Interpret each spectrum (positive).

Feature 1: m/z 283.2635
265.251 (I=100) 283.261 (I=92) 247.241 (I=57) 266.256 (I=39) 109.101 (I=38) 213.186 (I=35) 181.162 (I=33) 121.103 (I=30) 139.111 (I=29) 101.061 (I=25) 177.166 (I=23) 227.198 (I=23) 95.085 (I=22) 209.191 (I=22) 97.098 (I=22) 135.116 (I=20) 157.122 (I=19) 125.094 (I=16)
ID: Likely formula C18H34O2 ([M+H]+, ion C18H35O2+). RT = 459 s.
Peak assignments: 283.261 C18H35O2+ precursor; 265.251 C18H33O+ (loss of H2O); 247.241 C18H31+ (loss of 2 H2O); 213.186 C13H25O2+ (loss of C5H10); 209.191 C14H25O+ (loss of C4H10O); 157.122 C9H17O2+; 139.111 C9H15O+; 135.116 C10H15+; 109.101 C8H13+; 95.085 C7H11+

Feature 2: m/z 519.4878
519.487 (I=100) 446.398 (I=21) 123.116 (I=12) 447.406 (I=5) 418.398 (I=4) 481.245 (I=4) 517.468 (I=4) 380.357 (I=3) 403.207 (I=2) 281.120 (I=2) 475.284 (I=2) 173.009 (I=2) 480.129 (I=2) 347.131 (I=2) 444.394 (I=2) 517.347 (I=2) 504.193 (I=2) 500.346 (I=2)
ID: Likely formula C33H62N2O2 ([M+H]+, ion C33H63N2O2+). A better scan would help confirm this. RT = 461 s.
Structure candidates for C33H62N2O2 [M+H]+, most likely first: CCCCCCCCCCCCCCCCCCCCC1CC(=O)N(C2CC(C)(C)NC(C)(C)C2)C1=O (in silico) 13%; CCCCCCCCCCC1(CCCCCCCCCC)CC(=O)N(C2CC(C)(C)NC(C)(C)C2)C1=O 5%; not listed 82%
Peak assignments: 519.487 C33H63N2O2+ precursor; 447.406 C29H53NO2+•; 446.398 C29H52NO2+ (loss of C4H11N); 123.116 C9H15+

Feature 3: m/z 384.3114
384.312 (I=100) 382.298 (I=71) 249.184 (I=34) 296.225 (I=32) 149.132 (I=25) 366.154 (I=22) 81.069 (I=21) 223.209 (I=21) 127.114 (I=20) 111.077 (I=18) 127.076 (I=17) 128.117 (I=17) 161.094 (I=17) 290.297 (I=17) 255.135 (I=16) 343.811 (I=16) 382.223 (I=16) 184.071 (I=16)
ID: Best ion formula, uncertain: C22H42NO4+. A better scan would help confirm this. Some main peaks are unassigned, so the spectrum may be mixed. RT = 465 s

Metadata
Organism or sample type: Homo sapiens
Mass spectrometer: maXis
Method: C18 reverse phase, ESI positive, maXis
Material: saliva
Clinical group: severe dental caries
Dentition stage: Mixed
Extract: methanol-water (4:1)
Dataset: Children Saliva
